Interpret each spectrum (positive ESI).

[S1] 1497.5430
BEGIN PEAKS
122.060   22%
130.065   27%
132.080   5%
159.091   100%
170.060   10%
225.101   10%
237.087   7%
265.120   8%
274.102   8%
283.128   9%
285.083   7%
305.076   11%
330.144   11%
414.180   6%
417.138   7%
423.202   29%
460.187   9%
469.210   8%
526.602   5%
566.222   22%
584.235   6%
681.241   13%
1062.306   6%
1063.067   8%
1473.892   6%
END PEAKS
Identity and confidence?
C67H81N14O26+; most likely C67H80N14O26 as [M+H]+. No structure assigned. Class: Peptidomimetics. Observed at 3087 s.
Peak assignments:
- 305.076: C14H13N2O6+
- 283.128: C13H19N2O5+
- 274.102: C10H16N3O6+
- 265.120: C14H13N6+
- 225.101: C14H13N2O+
- 170.060: C11H8NO+
- 159.091: C10H11N2+
- 132.080: C9H10N+
- 130.065: C9H8N+
- 122.060: C7H8NO+
Possible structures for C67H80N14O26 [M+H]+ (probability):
- Calcium-dependent antibiotic, CCCC1OC1C(=O)NC(CO)C(=O)NC1C(=O)NC(Cc2c[nH]c3ccccc23)C(=O)NC(CC(=O)O)C(=O)NC(CC(=O)O)C(=O)NC(c2ccc(O)cc2)C(=O)NC(CC(=O)O)C(=O)NCC(=O)NC(C(O)C(N)=O)C(=O)NC(C(C)CC(=O)O)C(=O)NC(Cc2c[nH]c3ccccc23)C(=O)OC1C, p=47%
- not listed, p=53%

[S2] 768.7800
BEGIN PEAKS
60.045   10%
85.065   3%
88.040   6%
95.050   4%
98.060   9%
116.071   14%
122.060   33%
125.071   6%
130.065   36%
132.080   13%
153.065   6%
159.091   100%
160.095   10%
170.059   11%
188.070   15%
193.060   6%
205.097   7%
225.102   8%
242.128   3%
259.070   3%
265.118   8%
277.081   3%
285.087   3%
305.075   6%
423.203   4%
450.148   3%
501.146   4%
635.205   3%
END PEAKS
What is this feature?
Fragments with one fitting formula: 159.091 C10H11N2+, 132.080 C9H10N+, 130.065 C9H8N+, 125.071 C6H9N2O+, 122.060 C7H8NO+, 116.071 C5H10NO2+, 98.060 C5H8NO+, 88.040 C3H6NO2+, 60.045 C2H6NO+. Often a marker: 159.091 (tryptophan immonium), 130.065 (indole methylene); isomers are possible. No confident formula. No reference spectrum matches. Observed at 3088 s.

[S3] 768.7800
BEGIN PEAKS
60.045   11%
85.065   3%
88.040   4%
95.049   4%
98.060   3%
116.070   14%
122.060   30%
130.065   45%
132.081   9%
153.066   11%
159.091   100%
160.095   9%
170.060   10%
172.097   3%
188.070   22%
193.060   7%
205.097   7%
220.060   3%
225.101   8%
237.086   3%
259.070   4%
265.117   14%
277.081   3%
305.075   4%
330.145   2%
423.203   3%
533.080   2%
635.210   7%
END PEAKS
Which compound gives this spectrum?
Fragments with one fitting formula: 159.091 C10H11N2+, 132.081 C9H10N+, 130.065 C9H8N+, 122.060 C7H8NO+, 116.070 C5H10NO2+, 60.045 C2H6NO+. Often a marker: 159.091 (tryptophan immonium), 130.065 (indole methylene); isomers are possible. No confident formula. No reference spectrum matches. Observed at 3086 s.

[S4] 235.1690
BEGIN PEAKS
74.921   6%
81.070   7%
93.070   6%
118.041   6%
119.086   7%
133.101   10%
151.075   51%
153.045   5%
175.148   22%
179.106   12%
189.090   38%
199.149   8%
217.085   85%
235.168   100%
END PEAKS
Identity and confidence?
The ion is C15H23O2+. Observed at 3085 s.

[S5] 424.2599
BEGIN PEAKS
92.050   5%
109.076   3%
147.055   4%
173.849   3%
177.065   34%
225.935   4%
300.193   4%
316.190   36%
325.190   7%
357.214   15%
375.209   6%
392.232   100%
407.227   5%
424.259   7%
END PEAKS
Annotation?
C25H34N3O3+; most likely C25H33N3O3 as [M+H]+. No structure assigned. A better scan would help confirm this. Observed at 3083 s.
Peak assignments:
- 424.259: C25H34N3O3+ precursor
- 392.232: C24H30N3O2+ (loss of CH4O)
- 325.190: C20H25N2O2+ (loss of C5H9NO)
- 316.190: C19H26NO3+ (loss of C6H8N2)
- 177.065: C9H9N2O2+
- 92.050: C6H6N+
Possible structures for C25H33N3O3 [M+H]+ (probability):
- COC1=CC(c2ccc[nH]2)=NC1=Cc1ccc(CCCCCCCCCCC(=O)O)[nH]1, p=42%
- not listed, p=58%

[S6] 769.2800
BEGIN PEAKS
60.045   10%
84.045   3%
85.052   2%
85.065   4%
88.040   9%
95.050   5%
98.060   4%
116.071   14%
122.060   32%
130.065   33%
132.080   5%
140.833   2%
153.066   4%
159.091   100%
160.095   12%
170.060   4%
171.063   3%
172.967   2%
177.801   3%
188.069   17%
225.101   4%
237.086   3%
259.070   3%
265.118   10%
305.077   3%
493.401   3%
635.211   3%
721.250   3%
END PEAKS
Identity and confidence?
Fragments with one fitting formula: 159.091 C10H11N2+, 132.080 C9H10N+, 130.065 C9H8N+, 122.060 C7H8NO+, 116.071 C5H10NO2+, 88.040 C3H6NO2+. Often a marker: 159.091 (tryptophan immonium), 130.065 (indole methylene); isomers are possible. No confident formula. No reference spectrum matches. Observed at 3084 s.

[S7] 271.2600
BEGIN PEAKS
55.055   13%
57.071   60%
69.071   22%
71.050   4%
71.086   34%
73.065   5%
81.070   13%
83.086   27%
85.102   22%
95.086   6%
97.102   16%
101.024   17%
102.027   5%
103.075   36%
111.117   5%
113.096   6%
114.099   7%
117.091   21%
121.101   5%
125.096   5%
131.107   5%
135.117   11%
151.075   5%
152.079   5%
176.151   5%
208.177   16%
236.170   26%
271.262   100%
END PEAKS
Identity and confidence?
Fragments with one fitting formula: 71.086 C5H11+, 71.050 C4H7O+, 69.071 C5H9+, 55.055 C4H7+. No confident formula. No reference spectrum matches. Observed at 3085 s.

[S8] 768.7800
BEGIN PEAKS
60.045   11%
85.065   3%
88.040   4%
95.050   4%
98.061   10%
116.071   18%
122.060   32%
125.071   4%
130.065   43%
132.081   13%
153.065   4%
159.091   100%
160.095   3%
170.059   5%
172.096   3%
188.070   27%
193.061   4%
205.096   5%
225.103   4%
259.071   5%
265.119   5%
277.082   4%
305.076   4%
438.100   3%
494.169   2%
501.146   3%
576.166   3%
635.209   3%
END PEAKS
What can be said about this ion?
Fragments with one fitting formula: 159.091 C10H11N2+, 132.081 C9H10N+, 130.065 C9H8N+, 122.060 C7H8NO+, 116.071 C5H10NO2+, 98.061 C5H8NO+, 60.045 C2H6NO+. Often a marker: 159.091 (tryptophan immonium), 130.065 (indole methylene); isomers are possible. No confident formula. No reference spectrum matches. Observed at 3083 s.

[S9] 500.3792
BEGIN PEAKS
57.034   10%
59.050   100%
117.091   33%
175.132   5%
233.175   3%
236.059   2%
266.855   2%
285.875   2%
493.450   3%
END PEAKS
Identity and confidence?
Likely PPG (8), CC(O)COC(C)COC(C)COC(C)COC(C)COC(C)COC(C)COC(C)CO (C24H50O9, [M+NH4]+). Class: Organooxygen compounds. Observed at 3085 s.
Peak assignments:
- 175.132: C9H19O3+
- 117.091: C6H13O2+
- 59.050: C3H7O+
- 57.034: C3H5O+
Possible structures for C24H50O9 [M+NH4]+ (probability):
- PPG (8), CC(O)COC(C)COC(C)COC(C)COC(C)COC(C)COC(C)COC(C)CO, p=72%
- CC(O)COC(C)COC(C)COC(C)COCC(C)OCC(C)OCC(C)OCC(C)O, p=6%
- not listed, p=22%

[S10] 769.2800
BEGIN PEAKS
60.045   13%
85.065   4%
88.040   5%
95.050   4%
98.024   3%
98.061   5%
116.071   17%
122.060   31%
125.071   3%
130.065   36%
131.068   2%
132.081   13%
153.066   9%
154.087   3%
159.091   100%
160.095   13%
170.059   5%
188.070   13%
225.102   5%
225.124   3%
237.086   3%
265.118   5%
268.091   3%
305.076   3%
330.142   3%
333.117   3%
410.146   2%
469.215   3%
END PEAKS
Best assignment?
Fragments with one fitting formula: 159.091 C10H11N2+, 153.066 C7H9N2O2+, 132.081 C9H10N+, 130.065 C9H8N+, 116.071 C5H10NO2+, 60.045 C2H6NO+. Often a marker: 159.091 (tryptophan immonium), 130.065 (indole methylene); isomers are possible. No confident formula. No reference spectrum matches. Observed at 3085 s.

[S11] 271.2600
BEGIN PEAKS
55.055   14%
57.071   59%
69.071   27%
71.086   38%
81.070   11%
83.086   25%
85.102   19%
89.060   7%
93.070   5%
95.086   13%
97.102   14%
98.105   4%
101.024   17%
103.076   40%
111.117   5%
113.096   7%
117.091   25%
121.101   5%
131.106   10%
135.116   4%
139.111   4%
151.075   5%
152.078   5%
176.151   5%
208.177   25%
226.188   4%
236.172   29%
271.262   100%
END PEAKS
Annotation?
Fragments with one fitting formula: 71.086 C5H11+, 69.071 C5H9+, 57.071 C4H9+, 55.055 C4H7+. No confident formula. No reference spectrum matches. Observed at 3083 s.

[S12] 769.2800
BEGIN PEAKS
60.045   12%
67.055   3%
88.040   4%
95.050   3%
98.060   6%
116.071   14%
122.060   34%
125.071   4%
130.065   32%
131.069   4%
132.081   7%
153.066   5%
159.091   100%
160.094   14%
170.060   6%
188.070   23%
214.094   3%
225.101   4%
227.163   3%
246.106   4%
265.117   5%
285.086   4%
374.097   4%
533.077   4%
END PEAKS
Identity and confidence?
Fragments with one fitting formula: 159.091 C10H11N2+, 153.066 C7H9N2O2+, 132.081 C9H10N+, 130.065 C9H8N+, 116.071 C5H10NO2+, 98.060 C5H8NO+, 60.045 C2H6NO+. Often a marker: 159.091 (tryptophan immonium), 130.065 (indole methylene); isomers are possible. No confident formula. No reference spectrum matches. Observed at 3083 s.

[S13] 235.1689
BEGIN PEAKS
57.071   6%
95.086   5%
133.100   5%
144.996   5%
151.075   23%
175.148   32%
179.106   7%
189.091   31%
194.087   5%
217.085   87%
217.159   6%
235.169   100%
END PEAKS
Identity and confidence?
The ion is C15H23O2+. A better scan would help confirm this. Observed at 3087 s.

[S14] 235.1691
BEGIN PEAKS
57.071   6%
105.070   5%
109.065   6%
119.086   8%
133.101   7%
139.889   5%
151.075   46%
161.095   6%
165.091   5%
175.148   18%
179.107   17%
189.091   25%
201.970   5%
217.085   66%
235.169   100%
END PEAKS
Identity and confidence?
The ion is C15H23O2+. Observed at 3084 s.
Peak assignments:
- 235.169: C15H23O2+ precursor
- 179.107: C11H15O2+ (loss of C4H8)
- 175.148: C13H19+ (loss of C2H4O2)
- 165.091: C10H13O2+ (loss of C5H10)
- 161.095: C11H13O+ (loss of C4H10O)
- 151.075: C9H11O2+ (loss of C6H12)
- 133.101: C10H13+ (loss of C5H10O2)
- 119.086: C9H11+ (loss of C6H12O2)
- 109.065: C7H9O+ (loss of C8H14O)
- 105.070: C8H9+ (loss of C7H14O2)
- 57.071: C4H9+ (loss of C11H14O2)

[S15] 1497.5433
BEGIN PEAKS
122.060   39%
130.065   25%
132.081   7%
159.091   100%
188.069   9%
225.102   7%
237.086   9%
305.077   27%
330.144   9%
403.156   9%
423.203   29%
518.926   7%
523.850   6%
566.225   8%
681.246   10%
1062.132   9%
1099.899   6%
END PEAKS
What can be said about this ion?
Tentatively Calcium-dependent antibiotic, CCCC1OC1C(=O)NC(CO)C(=O)NC1C(=O)NC(Cc2c[nH]c3ccccc23)C(=O)NC(CC(=O)O)C(=O)NC(CC(=O)O)C(=O)NC(c2ccc(O)cc2)C(=O)NC(CC(=O)O)C(=O)NCC(=O)NC(C(O)C(N)=O)C(=O)NC(C(C)CC(=O)O)C(=O)NC(Cc2c[nH]c3ccccc23)C(=O)OC1C or a related isomer (C67H80N14O26, [M+H]+). Class: Peptidomimetics. Observed at 3085 s.
Peak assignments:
- 237.086: C11H13N2O4+
- 225.102: C14H13N2O+
- 159.091: C10H11N2+
- 132.081: C9H10N+
- 130.065: C9H8N+
- 122.060: C7H8NO+
Possible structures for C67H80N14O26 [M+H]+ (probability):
- Calcium-dependent antibiotic, CCCC1OC1C(=O)NC(CO)C(=O)NC1C(=O)NC(Cc2c[nH]c3ccccc23)C(=O)NC(CC(=O)O)C(=O)NC(CC(=O)O)C(=O)NC(c2ccc(O)cc2)C(=O)NC(CC(=O)O)C(=O)NCC(=O)NC(C(O)C(N)=O)C(=O)NC(C(C)CC(=O)O)C(=O)NC(Cc2c[nH]c3ccccc23)C(=O)OC1C, p=26%
- not listed, p=74%

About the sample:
Organism or sample type: Streptomyces coelicolor
Instrument: Diones UltiMate 3000
Study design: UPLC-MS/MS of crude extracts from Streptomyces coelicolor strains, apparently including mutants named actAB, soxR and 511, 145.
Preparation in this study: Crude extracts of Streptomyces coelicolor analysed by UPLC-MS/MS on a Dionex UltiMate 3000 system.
Project: Streptomyces data August 2019
